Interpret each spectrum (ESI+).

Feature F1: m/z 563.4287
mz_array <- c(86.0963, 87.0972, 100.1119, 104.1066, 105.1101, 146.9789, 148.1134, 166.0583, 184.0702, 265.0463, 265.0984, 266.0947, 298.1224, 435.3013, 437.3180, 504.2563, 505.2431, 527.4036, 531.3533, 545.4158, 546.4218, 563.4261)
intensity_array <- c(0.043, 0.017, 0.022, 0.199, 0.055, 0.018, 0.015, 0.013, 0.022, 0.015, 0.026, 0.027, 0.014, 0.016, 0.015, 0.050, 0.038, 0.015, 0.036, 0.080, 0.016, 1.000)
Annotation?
Neutral losses: H2O to 545.4158. Small ions: 104.1066 C5H14NO+, 100.1119 C6H14N+, 86.0963 C5H12N+.

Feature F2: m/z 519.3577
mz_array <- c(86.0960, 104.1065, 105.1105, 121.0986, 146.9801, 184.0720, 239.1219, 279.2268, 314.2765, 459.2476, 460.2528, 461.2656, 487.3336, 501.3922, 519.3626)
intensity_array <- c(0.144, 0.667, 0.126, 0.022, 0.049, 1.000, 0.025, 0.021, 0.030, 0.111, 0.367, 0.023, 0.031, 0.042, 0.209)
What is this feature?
Small ions: 104.1065 C5H14NO+, 86.0960 C5H12N+.

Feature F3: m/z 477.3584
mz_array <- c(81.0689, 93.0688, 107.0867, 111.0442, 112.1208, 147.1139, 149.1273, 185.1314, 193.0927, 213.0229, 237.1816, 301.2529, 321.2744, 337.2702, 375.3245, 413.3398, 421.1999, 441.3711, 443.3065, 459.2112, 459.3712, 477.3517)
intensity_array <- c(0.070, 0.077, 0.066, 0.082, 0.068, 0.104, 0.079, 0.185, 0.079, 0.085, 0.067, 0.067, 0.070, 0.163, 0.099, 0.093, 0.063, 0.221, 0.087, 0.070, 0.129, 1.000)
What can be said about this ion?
Neutral losses: CH2O2 + H2O to 413.3398. Small ions: 149.1273 C6H17N2O2+.

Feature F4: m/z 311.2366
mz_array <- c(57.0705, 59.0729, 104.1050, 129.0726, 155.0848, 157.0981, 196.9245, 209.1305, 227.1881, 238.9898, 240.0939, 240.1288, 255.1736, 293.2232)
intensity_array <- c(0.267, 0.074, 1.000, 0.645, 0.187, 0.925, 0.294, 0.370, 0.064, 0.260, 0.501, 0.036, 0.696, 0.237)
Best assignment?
Neutral losses: C4H8 to 255.1736. Small ions: 155.0848 C12H11+, 57.0705 C4H9+.

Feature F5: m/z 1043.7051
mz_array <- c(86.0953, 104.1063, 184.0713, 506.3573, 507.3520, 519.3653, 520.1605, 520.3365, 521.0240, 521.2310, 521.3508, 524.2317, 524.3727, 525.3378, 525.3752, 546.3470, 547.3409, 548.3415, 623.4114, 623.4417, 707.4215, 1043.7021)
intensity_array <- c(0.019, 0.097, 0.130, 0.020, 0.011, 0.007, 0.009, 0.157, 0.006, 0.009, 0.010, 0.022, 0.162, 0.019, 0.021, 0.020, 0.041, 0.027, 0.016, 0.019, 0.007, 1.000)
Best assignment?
Small ions: 104.1063 C5H14NO+, 86.0953 C5H12N+.

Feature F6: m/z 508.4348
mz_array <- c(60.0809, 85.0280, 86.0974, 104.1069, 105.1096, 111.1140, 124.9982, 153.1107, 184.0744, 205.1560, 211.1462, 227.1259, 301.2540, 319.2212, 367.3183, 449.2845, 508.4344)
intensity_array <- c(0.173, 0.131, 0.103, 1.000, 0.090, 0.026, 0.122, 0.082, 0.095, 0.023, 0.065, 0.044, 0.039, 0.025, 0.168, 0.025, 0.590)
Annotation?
Formula candidates: C31H58NO4+ 0.81. If C31H58NO4+: assigned ions: 367.3183 C23H43O3+, 227.1259 C12H19O4+, 211.1462 C16H19+, 104.1069 C5H14NO+, 86.0974 C5H12N+, 85.0280 C4H5O2+, 60.0809 C3H10N+.

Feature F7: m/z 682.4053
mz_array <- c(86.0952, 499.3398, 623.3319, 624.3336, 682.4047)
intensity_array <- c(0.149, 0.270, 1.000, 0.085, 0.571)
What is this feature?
Neutral losses: C3H9N to 623.3319. Small ions: 86.0952 C5H12N+.

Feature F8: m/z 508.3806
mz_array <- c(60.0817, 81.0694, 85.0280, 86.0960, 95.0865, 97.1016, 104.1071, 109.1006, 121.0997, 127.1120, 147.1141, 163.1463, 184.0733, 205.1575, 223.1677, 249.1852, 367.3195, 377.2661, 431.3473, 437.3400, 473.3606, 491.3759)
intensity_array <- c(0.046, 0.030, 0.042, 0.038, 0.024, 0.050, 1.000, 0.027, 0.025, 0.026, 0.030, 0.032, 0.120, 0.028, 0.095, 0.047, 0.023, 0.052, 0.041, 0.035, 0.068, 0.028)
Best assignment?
Small ions: 104.1071 C5H14NO+, 97.1016 C7H13+.

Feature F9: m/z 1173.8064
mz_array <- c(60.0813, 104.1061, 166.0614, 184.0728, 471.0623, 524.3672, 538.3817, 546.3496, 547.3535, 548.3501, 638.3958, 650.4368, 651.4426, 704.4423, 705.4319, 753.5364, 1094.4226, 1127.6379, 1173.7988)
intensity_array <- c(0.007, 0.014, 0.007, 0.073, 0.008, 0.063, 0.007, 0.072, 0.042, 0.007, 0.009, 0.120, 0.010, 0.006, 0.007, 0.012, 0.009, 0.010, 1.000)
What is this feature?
Small ions: 104.1061 C5H14NO+, 60.0813 C3H10N+.

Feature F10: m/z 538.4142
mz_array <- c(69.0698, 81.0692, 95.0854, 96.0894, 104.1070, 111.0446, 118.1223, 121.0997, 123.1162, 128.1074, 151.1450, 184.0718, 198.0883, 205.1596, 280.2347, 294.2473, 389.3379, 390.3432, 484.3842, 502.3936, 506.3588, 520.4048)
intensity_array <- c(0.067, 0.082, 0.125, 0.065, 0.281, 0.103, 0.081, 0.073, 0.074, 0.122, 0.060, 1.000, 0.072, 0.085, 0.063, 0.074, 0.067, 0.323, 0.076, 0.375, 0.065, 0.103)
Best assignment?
Neutral losses: H2O to 520.4048, 2 H2O to 502.3936. Small ions: 128.1074 C7H14NO+, 123.1162 C9H15+, 118.1223 C6H16NO+, 111.0446 C6H7O2+, 104.1070 C5H14NO+, 95.0854 C7H11+, 69.0698 C5H9+.

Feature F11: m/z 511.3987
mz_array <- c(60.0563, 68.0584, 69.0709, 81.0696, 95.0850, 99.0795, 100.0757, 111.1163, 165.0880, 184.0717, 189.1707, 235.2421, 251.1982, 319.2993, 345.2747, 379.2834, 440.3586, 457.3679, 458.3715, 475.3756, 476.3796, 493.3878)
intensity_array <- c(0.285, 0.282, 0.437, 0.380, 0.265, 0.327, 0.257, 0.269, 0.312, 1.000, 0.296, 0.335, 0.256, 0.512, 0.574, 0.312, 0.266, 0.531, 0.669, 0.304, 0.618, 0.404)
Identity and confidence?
Neutral losses: H2O to 493.3878, 2 H2O to 475.3756, 3 H2O to 457.3679. Small ions: 111.1163 C8H15+, 95.0850 C7H11+, 81.0696 C6H9+, 69.0709 C5H9+.

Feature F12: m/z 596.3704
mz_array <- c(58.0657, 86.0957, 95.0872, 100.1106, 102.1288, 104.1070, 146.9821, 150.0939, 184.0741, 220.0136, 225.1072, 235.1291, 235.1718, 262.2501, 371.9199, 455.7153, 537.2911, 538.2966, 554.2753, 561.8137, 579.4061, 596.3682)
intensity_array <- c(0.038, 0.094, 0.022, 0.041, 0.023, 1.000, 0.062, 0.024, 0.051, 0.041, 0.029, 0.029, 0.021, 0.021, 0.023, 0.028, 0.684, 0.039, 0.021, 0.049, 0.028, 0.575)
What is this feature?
A weak lead: LPC 22:3, C30H56NO7P, [M+Na]+. Confidence 0.65.
Peaks:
m/z 596.3682 C30H56NNaO7P+ precursor
m/z 537.2911 C27H47NaO7P+ loss of C3H9N
m/z 146.9821 C2H5NaO4P+
m/z 104.1070 C5H14NO+
m/z 100.1106 C6H14N+
m/z 86.0957 C5H12N+

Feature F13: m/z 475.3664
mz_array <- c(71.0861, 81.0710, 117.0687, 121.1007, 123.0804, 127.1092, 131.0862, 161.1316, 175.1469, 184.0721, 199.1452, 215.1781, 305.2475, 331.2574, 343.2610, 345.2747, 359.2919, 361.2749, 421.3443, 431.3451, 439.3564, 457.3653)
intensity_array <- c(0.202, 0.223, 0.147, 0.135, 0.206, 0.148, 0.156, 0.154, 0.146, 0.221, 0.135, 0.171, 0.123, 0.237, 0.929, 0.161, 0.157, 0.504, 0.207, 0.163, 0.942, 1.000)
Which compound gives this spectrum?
Small ions: 131.0862 C10H11+, 121.1007 C9H13+, 81.0710 C6H9+, 71.0861 C5H11+.

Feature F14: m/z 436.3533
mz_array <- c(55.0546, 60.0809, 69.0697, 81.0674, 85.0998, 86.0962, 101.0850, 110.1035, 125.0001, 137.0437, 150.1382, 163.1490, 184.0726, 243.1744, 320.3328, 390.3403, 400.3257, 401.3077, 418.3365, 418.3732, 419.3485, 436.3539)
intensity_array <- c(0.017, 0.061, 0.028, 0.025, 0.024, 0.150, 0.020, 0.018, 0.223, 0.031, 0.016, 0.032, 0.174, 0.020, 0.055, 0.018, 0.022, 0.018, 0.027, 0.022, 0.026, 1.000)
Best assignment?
[M+H]+ of C23H50NO4P; a weak lead is 2-[hydroxy(octadecoxy)phosphoryl]oxyethyl-trimethylazanium, CCCCCCCCCCCCCCCCCCOP(=O)([O-])OCC[N+](C)(C)C or something close to it. Confidence 0.64.
Peaks:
m/z 436.3539 C23H51NO4P+ precursor
m/z 320.3328 C22H42N+
m/z 184.0726 C5H15NO4P+
m/z 163.1490 C12H19+
m/z 125.0001 C2H6O4P+
m/z 86.0962 C5H12N+
m/z 85.0998 C6H13+
m/z 69.0697 C5H9+
m/z 60.0809 C3H10N+
m/z 55.0546 C4H7+
Chance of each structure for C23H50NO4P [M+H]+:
0.64 2-[hydroxy(octadecoxy)phosphoryl]oxyethyl-trimethylazanium, CCCCCCCCCCCCCCCCCCOP(=O)([O-])OCC[N+](C)(C)C
0.36 not listed

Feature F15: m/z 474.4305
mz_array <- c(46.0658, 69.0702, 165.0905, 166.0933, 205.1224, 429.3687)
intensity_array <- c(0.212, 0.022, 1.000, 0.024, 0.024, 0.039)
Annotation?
Best ion formula, uncertain: C31H56NO2+. Confidence 0.56.
Peaks:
m/z 165.0905 C10H13O2+
m/z 46.0658 C2H8N+
Chance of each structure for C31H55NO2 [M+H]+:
0.05 CCNCc1c(O)c(C)c(C)c2c1CCC(C)(CCCC(C)CCCC(C)CCCC(C)C)O2
0.04 Cc1c(C)c2c(c(C)c1O)CC(C(C)N)C(C)(CCCC(C)CCCC(C)CCCC(C)C)O2
0.04 Cc1c(C)c2c(c(C)c1O)CCC(C)(CCCC(C)CCCC(C)CCCC(C)CN(C)C)O2 (in silico)
0.87 not listed

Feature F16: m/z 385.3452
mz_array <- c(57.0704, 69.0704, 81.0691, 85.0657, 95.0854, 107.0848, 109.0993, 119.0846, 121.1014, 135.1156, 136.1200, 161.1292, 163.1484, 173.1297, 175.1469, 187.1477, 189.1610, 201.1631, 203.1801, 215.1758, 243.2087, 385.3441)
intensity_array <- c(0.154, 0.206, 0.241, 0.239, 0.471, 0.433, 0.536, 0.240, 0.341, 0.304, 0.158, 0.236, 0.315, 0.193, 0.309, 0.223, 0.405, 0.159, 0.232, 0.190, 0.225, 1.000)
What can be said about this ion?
Composition C27H45O+; not identified further. Confidence 0.99.
Peaks:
m/z 385.3441 C27H45O+ precursor
m/z 243.2087 C18H27+
m/z 203.1801 C15H23+
m/z 201.1631 C15H21+
m/z 187.1477 C14H19+
m/z 175.1469 C13H19+
m/z 163.1484 C12H19+
m/z 135.1156 C10H15+
m/z 121.1014 C9H13+
m/z 119.0846 C9H11+
m/z 107.0848 C8H11+
m/z 95.0854 C7H11+
m/z 85.0657 C5H9O+
m/z 81.0691 C6H9+
m/z 69.0704 C5H9+
m/z 57.0704 C4H9+

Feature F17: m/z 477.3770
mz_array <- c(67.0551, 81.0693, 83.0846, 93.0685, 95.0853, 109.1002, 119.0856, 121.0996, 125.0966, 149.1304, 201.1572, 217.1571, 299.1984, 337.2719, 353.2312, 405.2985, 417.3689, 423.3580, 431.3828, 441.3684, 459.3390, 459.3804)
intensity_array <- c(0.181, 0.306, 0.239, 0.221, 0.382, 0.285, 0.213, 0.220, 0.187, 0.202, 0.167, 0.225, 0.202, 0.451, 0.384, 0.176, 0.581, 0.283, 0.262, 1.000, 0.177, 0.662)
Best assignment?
Small ions: 125.0966 C8H13O+, 119.0856 C9H11+, 95.0853 C7H11+, 83.0846 C6H11+, 67.0551 C5H7+.

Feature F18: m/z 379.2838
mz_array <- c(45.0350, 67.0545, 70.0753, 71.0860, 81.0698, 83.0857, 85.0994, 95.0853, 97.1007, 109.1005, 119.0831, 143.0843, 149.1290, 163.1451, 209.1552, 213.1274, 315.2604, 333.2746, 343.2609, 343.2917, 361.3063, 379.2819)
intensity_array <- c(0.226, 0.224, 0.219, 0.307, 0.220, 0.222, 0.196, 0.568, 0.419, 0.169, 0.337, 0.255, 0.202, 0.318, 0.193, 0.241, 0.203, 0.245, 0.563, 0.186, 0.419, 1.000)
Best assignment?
Composition C23H39O4+; not identified further.

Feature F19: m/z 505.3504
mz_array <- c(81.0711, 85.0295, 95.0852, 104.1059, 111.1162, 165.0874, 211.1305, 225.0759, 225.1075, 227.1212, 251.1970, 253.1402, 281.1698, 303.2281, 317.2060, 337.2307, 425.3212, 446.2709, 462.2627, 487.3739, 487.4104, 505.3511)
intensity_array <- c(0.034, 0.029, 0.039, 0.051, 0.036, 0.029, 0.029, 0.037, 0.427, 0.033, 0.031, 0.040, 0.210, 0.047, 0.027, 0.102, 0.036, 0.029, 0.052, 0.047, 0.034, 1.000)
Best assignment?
Small ions: 111.1162 C8H15+, 104.1059 C5H14NO+, 95.0852 C7H11+, 85.0295 C4H5O2+.

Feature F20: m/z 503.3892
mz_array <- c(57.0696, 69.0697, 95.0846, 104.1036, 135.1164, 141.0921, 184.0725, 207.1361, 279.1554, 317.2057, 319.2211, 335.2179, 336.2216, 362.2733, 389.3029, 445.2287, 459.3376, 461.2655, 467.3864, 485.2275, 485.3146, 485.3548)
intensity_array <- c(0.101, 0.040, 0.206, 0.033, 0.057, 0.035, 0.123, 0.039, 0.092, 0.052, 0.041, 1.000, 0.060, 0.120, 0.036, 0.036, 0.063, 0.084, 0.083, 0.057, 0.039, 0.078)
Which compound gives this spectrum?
Small ions: 135.1164 C10H15+, 57.0696 C4H9+.

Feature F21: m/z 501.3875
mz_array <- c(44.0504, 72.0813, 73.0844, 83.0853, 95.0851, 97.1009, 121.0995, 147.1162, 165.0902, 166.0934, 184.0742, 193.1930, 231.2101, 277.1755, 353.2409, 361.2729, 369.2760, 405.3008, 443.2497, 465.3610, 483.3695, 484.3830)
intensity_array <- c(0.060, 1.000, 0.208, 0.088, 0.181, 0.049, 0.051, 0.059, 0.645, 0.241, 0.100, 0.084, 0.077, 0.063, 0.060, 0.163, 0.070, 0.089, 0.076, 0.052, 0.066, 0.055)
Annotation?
Formula candidates: C27H53N2O6+ 0.14. Small ions: 147.1162 C11H15+, 95.0851 C7H11+, 83.0853 C6H11+, 72.0813 C4H10N+, 44.0504 C2H6N+.

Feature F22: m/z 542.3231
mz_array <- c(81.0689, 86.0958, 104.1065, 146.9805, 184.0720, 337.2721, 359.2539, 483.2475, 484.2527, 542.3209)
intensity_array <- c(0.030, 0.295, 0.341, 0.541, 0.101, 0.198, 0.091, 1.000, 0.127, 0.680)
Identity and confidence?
Ion C26H50NNaO7P+, likely [M+Na]+ of C26H50NO7P; structure open. Likely class: Glycerophospholipids. Confidence 0.97.
Peaks:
m/z 542.3209 C26H50NNaO7P+ precursor
m/z 483.2475 C23H41NaO7P+ loss of C3H9N
m/z 359.2539 C21H36NaO3+
m/z 146.9805 C2H5NaO4P+
m/z 104.1065 C5H14NO+
m/z 86.0958 C5H12N+

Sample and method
Species: Homo sapiens
Instrument: 6545 Q-TOF LC/MS
Dataset: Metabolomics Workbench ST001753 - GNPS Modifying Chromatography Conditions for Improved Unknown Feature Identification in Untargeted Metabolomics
Keywords: GNPS
MassIVE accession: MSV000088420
